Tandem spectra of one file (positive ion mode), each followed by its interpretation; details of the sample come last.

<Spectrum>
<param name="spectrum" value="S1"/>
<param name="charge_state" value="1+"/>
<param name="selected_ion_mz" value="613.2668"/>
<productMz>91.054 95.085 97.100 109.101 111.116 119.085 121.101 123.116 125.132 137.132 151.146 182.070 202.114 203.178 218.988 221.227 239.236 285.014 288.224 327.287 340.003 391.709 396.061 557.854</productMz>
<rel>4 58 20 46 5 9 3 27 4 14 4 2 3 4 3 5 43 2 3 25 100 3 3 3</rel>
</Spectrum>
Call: Fragments with one fitting formula: 137.132 C10H17+, 123.116 C9H15+, 119.085 C9H11+, 109.101 C8H13+, 97.100 C7H13+, 95.085 C7H11+. Tentative formulas, best first: C27H41N4O12+, score 0.08. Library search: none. It comes off at 47.9 min.

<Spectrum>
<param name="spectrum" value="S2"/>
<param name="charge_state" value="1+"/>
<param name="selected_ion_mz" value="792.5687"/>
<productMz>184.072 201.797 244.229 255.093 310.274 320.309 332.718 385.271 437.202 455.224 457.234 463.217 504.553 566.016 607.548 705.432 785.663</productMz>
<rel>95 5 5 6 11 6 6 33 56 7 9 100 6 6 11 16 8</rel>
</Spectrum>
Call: Tentative composition C42H83NO10P+. A better scan would help confirm this. Some main peaks are unassigned, so the spectrum may be mixed. It comes off at 47.9 min.

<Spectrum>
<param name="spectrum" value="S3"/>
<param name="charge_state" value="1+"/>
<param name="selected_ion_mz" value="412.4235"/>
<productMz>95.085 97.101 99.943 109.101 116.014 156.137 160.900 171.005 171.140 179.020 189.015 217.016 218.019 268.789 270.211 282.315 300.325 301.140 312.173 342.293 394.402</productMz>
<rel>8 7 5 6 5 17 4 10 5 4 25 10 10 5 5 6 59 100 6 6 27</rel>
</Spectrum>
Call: Fragments with one fitting formula: 109.101 C8H13+, 97.101 C7H13+, 95.085 C7H11+. No confident formula. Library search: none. It comes off at 48.3 min.

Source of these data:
Source: Homo sapiens
Instrument: LTQ Orbitrap Velos
Treatment: icMERS-CoV infection
Method: lipidomics, positive mode
Material: Calu-3 2B4 cells
Time: 18 hours
Data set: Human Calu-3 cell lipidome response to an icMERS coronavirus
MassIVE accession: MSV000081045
